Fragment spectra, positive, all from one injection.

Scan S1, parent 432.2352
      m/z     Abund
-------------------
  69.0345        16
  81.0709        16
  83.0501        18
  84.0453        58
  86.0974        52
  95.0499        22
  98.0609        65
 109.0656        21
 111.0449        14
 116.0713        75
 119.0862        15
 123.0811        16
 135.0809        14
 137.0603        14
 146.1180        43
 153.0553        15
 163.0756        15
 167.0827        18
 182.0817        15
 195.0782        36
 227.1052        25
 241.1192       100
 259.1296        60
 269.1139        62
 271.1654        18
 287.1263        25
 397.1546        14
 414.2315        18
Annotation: Small ions: 167.0827 C8H11N2O2+, 153.0553 C8H9O3+, 146.1180 C7H16NO2+, 119.0862 C9H11+, 116.0713 C5H10NO2+, 111.0449 C6H7O2+, 109.0656 C7H9O+, 98.0609 C5H8NO+, 95.0499 C6H7O+, 86.0974 C5H12N+, 84.0453 C4H6NO+, 83.0501 C5H7O+, 81.0709 C6H9+. No confident formula. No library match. tR 5.1 min.

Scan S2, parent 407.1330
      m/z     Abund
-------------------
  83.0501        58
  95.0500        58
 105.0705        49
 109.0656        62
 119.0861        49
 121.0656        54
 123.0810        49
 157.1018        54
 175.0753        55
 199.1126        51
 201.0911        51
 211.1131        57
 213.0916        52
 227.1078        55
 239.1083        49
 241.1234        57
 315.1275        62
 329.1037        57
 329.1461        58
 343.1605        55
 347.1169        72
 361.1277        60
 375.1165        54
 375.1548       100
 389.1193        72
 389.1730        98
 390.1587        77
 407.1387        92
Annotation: Ion formula probably C20H23O9+. Estimated probability 0.73. tR 5.1 min.
Assigned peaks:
  83.0501 = C5H7O+
  95.0500 = C6H7O+
  105.0705 = C8H9+
  109.0656 = C7H9O+
  119.0861 = C9H11+
  121.0656 = C8H9O+
  157.1018 = C12H13+
  175.0753 = C11H11O2+
  199.1126 = C14H15O+
  201.0911 = C13H13O2+
  211.1131 = C15H15O+ (C5H8O8 lost)
  213.0916 = C14H13O2+ (C6H10O7 lost)
  227.1078 = C15H15O2+ (C5H8O7 lost)
  239.1083 = C16H15O2+ (C4H8O7 lost)
  241.1234 = C16H17O2+ (C4H6O7 lost)
  329.1037 = C18H17O6+ (C2H6O3 lost)
  407.1387 = precursor

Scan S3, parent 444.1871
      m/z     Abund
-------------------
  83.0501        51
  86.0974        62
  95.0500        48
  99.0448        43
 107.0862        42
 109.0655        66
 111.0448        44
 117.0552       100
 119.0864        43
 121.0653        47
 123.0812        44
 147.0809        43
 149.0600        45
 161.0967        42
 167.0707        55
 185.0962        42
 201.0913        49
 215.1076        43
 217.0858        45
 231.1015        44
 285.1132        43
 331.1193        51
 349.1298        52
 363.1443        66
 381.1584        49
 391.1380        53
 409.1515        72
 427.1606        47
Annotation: Ion formula probably C20H30NO10+. Another ion of the same compound would help confirm this. Estimated probability 0.79. tR 5.2 min.
Assigned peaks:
  83.0501 = C5H7O+
  86.0974 = C5H12N+
  95.0500 = C6H7O+
  99.0448 = C5H7O2+
  107.0862 = C8H11+
  109.0655 = C7H9O+
  111.0448 = C6H7O2+
  117.0552 = C5H9O3+
  119.0864 = C9H11+
  121.0653 = C8H9O+
  147.0809 = C10H11O+
  149.0600 = C9H9O2+
  161.0967 = C11H13O+
  167.0707 = C9H11O3+
  185.0962 = C13H13O+
  201.0913 = C13H13O2+
  215.1076 = C14H15O2+
  285.1132 = C17H17O4+ (C3H13NO6 lost)
  331.1193 = C18H19O6+ (C2H11NO4 lost)
  349.1298 = C18H21O7+ (C2H9NO3 lost)
  363.1443 = C19H23O7+ (CH7NO3 lost)
  409.1515 = C20H25O9+ (H2O + NH3 lost)
  427.1606 = C20H27O10+ (NH3 lost)

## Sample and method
Listed for the study as a whole: Synechococcus, environmental samples
Instrument: Q Exactive
Material: marine DOM
Method: Pos mode, MS2
Title: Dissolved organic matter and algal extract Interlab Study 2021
